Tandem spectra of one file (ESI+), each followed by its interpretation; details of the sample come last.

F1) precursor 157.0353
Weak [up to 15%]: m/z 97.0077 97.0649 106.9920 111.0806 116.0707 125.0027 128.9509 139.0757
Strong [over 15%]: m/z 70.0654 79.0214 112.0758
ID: The ion at 79.0214 would be the monomer if this is a proton-bound dimer. Formula: undetermined. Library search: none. Elutes at 30 s.

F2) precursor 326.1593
Weak [up to 15%]: m/z 57.0703 [C4H9+] 67.0545 [C5H7+] 70.0654 [C4H8N+] 72.0810 [C4H10N+] 84.0809 [C5H10N+] 85.0285 [C4H5O2+] 85.0649 [C5H9O+] 86.0965 [C5H12N+] 91.8876 95.0492 [C6H7O+] 110.0714 116.0708 [C5H10NO2+] 120.0809 [C8H10N+] 127.0393 [C6H7O3+] 129.1025 136.0759 [C8H10NO+] 146.0601 [C9H8NO+] 161.1076 164.0706 [C9H10NO2+] 178.0865 [C10H12NO2+] 179.0898 197.1007 281.1573 308.1128 308.1614
Strong [over 15%]: m/z 196.0973 [C10H14NO3+] 280.1544 [C15H22NO4+] 326.1597 [C16H24NO6+ precursor]
ID: Likely formula C16H23NO6 ([M+H]+, ion C16H24NO6+). Elutes at 51 s.

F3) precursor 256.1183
Weak [up to 15%]: m/z 95.0492 [C6H7O+] 98.0599 [C5H8NO+] 111.0805 [C7H11O+] 114.1278 123.0441 [C7H7O2+] 129.1025 152.0569 161.0792 163.0391 [C9H7O3+] 168.0890 175.1232 212.0922 [C10H14NO4+] 222.0759 [C11H12NO4+] 239.1492
Strong [over 15%]: m/z 70.0654 [C4H8N+] 72.0811 [C4H10N+] 84.0809 [C5H10N+] 85.0649 [C5H9O+] 86.0965 [C5H12N+] 89.0598 [C4H9O2+] 126.0552 [C6H8NO2+] 133.0862 [C6H13O3+] 148.1125 [C10H14N+] 160.0756 [C10H10NO+] 167.0856 210.1125 [C11H16NO3+] 240.1594 256.1177 [C12H18NO5+ precursor]
ID: Composition C12H18NO5+; not identified further. This ion alone may not settle the call. Elutes at 54 s.

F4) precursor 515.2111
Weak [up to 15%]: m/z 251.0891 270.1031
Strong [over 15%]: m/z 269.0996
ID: Formula: undetermined. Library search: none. Elutes at 58 s.

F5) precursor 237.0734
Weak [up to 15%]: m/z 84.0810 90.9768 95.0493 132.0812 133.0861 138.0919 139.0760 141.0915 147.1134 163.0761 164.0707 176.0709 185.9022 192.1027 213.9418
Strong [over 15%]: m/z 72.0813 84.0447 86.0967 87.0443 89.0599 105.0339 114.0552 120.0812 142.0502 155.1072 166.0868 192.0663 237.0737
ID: Fragments with one fitting formula: 142.0502 C6H8NO3+, 141.0915 C8H13O2+, 139.0760 C8H11O2+, 133.0861 C6H13O3+, 132.0812 C9H10N+, 114.0552 C5H8NO2+, 95.0493 C6H7O+, 89.0599 C4H9O2+, 87.0443 C4H7O2+, 86.0967 C5H12N+, 84.0810 C5H10N+, 84.0447 C4H6NO+, 72.0813 C4H10N+. Formula: undetermined. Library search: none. Elutes at 72 s.

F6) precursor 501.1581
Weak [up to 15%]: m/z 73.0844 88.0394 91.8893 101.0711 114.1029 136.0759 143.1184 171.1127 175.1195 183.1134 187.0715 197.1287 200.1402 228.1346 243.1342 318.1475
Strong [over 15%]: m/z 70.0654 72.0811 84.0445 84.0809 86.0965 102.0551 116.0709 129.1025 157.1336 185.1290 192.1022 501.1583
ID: Fragments with one fitting formula: 157.1336 C8H17N2O+, 143.1184 C7H15N2O+, 136.0759 C8H10NO+, 129.1025 C6H13N2O+, 116.0709 C5H10NO2+, 114.1029 C5H12N3+, 102.0551 C4H8NO2+, 101.0711 C4H9N2O+, 88.0394 C3H6NO2+, 86.0965 C5H12N+, 84.0809 C5H10N+, 84.0445 C4H6NO+, 72.0811 C4H10N+, 70.0654 C4H8N+. Formula: undetermined. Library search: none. Elutes at 138 s.

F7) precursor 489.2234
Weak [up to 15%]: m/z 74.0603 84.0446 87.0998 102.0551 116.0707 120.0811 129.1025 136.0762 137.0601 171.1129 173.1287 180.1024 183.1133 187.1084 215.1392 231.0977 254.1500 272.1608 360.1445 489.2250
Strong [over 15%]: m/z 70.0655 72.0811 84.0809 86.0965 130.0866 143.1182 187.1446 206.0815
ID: Candidate ion formulas, none certain: C25H33N2O8+ (score 0.69, explains 96%). Assuming C25H33N2O8+: assigned ions: 360.1445 C19H22NO6+, 231.0977 C9H15N2O5+, 215.1392 C10H19N2O3+, 206.0815 C11H12NO3+, 187.1446 C9H19N2O2+, 187.1084 C8H15N2O3+, 183.1133 C9H15N2O2+, 180.1024 C10H14NO2+, 173.1287 C8H17N2O2+, 171.1129 C8H15N2O2+, 143.1182 C7H15N2O+, 137.0601 C8H9O2+, 136.0762 C8H10NO+, 130.0866 C6H12NO2+, 129.1025 C6H13N2O+, 120.0811 C8H10N+, 116.0707 C5H10NO2+, 102.0551 C4H8NO2+, 86.0965 C5H12N+, 84.0809 C5H10N+, 84.0446 C4H6NO+, 74.0603 C3H8NO+, 72.0811 C4H10N+, 70.0655 C4H8N+. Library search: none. Elutes at 142 s.

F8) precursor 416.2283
Weak [up to 15%]: m/z 89.0599 [C4H9O2+] 99.0442 [C5H7O2+] 110.0714 116.0707 119.0859 [C9H11+] 120.0811 136.0762 159.1129 187.1082 223.1082 229.1551 245.1391 [C12H21O5+] 299.1648 [C19H23O3+] 318.1785 346.1739 364.1841 382.1952
Strong [over 15%]: m/z 70.0655 72.0811 84.0809 86.0966 129.1024 271.1697 [C18H23O2+] 289.1798 [C18H25O3+] 317.1748 [C19H25O4+] 345.1696 [C20H25O5+] 363.1804 [C20H27O6+] 381.1910 [C20H29O7+]
ID: Composition C20H34NO8+; not identified further. This scan alone may not settle the call. Elutes at 153 s.

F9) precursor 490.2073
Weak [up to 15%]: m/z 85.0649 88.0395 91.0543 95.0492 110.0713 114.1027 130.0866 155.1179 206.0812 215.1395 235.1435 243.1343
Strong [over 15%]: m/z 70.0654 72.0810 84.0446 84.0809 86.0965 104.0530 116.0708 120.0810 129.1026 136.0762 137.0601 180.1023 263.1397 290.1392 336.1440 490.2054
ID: Fragments with one fitting formula: 155.1179 C8H15N2O+, 137.0601 C8H9O2+, 136.0762 C8H10NO+, 130.0866 C6H12NO2+, 129.1026 C6H13N2O+, 120.0810 C8H10N+, 116.0708 C5H10NO2+, 114.1027 C5H12N3+, 110.0713 C5H8N3+, 95.0492 C6H7O+, 91.0543 C7H7+, 88.0395 C3H6NO2+, 86.0965 C5H12N+, 85.0649 C5H9O+, 84.0809 C5H10N+, 84.0446 C4H6NO+, 72.0810 C4H10N+, 70.0654 C4H8N+. Formula: undetermined. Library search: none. Elutes at 164 s.

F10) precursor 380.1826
Weak [up to 15%]: m/z 69.0339 [C4H5O+] 150.0663 [C7H8N3O+] 249.1430
Strong [over 15%]: m/z 248.1394 [C13H18N3O2+]
ID: [M+H]+ of C18H25N3O6, probably CCCCCC(=O)Cc1cnc2ccn(C3OC(CO)C(O)C3O)c(=O)n12. Likely class: Pyrimidine nucleosides. Elutes at 181 s.
Ranked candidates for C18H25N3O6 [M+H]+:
- CCCCCC(=O)Cc1cnc2ccn(C3OC(CO)C(O)C3O)c(=O)n12 (72%)
- not listed (28%)

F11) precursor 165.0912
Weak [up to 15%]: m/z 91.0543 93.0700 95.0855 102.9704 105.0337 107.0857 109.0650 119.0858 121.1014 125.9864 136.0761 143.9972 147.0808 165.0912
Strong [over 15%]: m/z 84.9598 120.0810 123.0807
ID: Losses from the precursor: C2H2O to 123.0807. Fragments with one fitting formula: 136.0761 C8H10NO+, 123.0807 C8H11O+, 120.0810 C8H10N+, 119.0858 C9H11+, 109.0650 C7H9O+, 107.0857 C8H11+, 95.0855 C7H11+, 93.0700 C7H9+. Formula: undetermined. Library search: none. Elutes at 186 s.

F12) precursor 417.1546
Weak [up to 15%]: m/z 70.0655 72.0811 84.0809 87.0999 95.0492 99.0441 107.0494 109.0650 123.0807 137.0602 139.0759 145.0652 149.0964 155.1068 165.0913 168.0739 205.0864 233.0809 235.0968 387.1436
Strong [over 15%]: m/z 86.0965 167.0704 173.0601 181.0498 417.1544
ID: Fragments with one fitting formula: 137.0602 C8H9O2+, 109.0650 C7H9O+, 99.0441 C5H7O2+, 95.0492 C6H7O+, 86.0965 C5H12N+, 84.0809 C5H10N+, 72.0811 C4H10N+, 70.0655 C4H8N+. Formula: undetermined. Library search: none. Elutes at 186 s.

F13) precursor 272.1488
Weak [up to 15%]: m/z 105.0336 [C7H5O+] 123.0806 [C8H11O+] 127.0756 [C7H11O2+] 141.0914 [C8H13O2+] 150.0632 209.1540 237.1487 255.1230 [C13H19O5+]
Strong [over 15%]: m/z 99.0441 [C5H7O2+] 149.0599 [C9H9O2+] 169.0861 [C9H13O3+]
ID: Tentatively 2-[2-(2-hydroxyethoxy)ethoxy]ethyl benzoate, O=C(OCCOCCOCCO)c1ccccc1 (C13H18O5, [M+NH4]+). Likely class: Benzene and substituted derivatives. Elutes at 199 s.
Ranked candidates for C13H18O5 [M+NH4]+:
- 2-[2-(2-hydroxyethoxy)ethoxy]ethyl benzoate, O=C(OCCOCCOCCO)c1ccccc1 (57%)
- not listed (43%)
